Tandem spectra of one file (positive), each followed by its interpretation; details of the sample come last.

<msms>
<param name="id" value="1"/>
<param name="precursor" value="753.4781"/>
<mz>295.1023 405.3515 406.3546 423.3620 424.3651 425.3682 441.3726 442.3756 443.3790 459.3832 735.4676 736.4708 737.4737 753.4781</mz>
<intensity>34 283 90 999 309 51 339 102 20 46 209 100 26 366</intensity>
<assignment>"" "C30H45+" "" "C30H47O+" "" "" "C30H49O2+" "" "" "C30H51O3+" "C41H67O11+ (loss of H2O)" "" "" "C41H69O12+ precursor"</assignment>
</msms>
C41H69O12+; most likely C41H68O12 as [M+H]+. No structure assigned. Confidence 0.73.
Possible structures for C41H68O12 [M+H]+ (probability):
Hebevinoside VI, CC(C)=CCCC(C)C1C(OC2OC(CO)C(O)C(O)C2O)CC2(C)C3C(O)C=C4C(CCC(OC5OCC(O)C(O)C5O)C4(C)C)C3(C)CCC12C, p=0.08
Melilotoside B, CC1(C)CC(O)C2(C)CCC3(C)C(=CCC4C5(C)CCC(OC6OCC(O)C(O)C6OC6OC(CO)C(O)C(O)C6O)C(C)(CO)C5CCC43C)C2C1, p=0.07
not listed, p=0.85

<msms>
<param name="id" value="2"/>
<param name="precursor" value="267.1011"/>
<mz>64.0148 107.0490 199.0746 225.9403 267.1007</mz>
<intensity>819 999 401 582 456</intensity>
<assignment>"" "C7H7O+" "C13H11O2+ (loss of C4H4O)" "" "C17H15O3+ precursor"</assignment>
</msms>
Tentative composition C17H15O3+. Confidence 0.72.

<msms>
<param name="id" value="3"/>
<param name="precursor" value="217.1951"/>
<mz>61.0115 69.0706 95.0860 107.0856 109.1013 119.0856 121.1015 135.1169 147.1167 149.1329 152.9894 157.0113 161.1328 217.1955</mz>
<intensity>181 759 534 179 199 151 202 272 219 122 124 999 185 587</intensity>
<assignment>"" "C5H9+" "C7H11+" "C8H11+" "C8H13+" "C9H11+ (loss of C7H14)" "C9H13+ (loss of C7H12)" "C10H15+ (loss of C6H10)" "C11H15+ (loss of C5H10)" "C11H17+ (loss of C5H8)" "" "" "C12H17+ (loss of C4H8)" "C16H25+ precursor"</assignment>
</msms>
Ion formula C16H25+; adduct and structure open. Confidence 0.92.

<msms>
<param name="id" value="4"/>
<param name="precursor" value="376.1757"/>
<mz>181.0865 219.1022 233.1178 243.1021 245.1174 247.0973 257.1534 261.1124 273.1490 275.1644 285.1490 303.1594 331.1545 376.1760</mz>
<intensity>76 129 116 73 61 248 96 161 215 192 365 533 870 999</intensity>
<assignment>"C10H13O3+" "C13H15O3+" "C14H17O3+" "C15H15O3+" "C15H17O3+" "C14H15O4+" "C17H21O2+" "C15H17O4+" "C17H21O3+" "C17H23O3+" "C18H21O3+ (loss of C2H5NO3)" "C18H23O4+ (loss of C2H3NO2)" "C19H23O5+ (loss of CH3NO)" "C20H26NO6+ precursor"</assignment>
</msms>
Tentative composition C20H26NO6+. Confidence 0.63.

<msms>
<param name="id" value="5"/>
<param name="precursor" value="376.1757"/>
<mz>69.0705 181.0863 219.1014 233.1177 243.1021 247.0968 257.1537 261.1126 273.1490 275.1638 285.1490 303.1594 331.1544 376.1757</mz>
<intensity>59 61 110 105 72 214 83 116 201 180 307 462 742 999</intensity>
<assignment>"C5H9+" "C10H13O3+" "C13H15O3+" "C14H17O3+" "C15H15O3+" "C14H15O4+" "C17H21O2+" "C15H17O4+" "C17H21O3+" "C17H23O3+" "C18H21O3+ (loss of C2H5NO3)" "C18H23O4+ (loss of C2H3NO2)" "C19H23O5+ (loss of CH3NO)" "C20H26NO6+ precursor"</assignment>
</msms>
Tentative composition C20H26NO6+. Confidence 0.63.

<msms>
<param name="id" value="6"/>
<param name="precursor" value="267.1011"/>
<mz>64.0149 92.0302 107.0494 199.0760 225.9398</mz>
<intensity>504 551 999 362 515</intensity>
<assignment>"" "" "C7H7O+" "C13H11O2+ (loss of C4H4O)" ""</assignment>
</msms>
Tentative composition C17H15O3+. Confidence 0.62.

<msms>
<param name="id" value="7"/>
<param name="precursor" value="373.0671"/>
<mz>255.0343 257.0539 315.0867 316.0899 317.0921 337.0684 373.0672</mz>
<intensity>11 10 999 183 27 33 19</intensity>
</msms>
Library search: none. Tentative formulas, best first: C17H18KO7+ (score 0.13, explains 60%).

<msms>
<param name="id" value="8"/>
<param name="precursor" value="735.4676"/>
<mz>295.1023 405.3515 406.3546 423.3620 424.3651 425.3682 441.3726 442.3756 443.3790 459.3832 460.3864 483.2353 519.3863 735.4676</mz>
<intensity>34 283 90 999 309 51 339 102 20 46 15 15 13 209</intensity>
<assignment>"" "C30H45+" "" "C30H47O+" "" "" "C30H49O2+" "" "" "C30H51O3+" "" "" "" "C41H67O11+ precursor"</assignment>
</msms>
C41H67O11+; most likely C41H66O11 as [M+H]+. No structure assigned. Confidence 0.82.
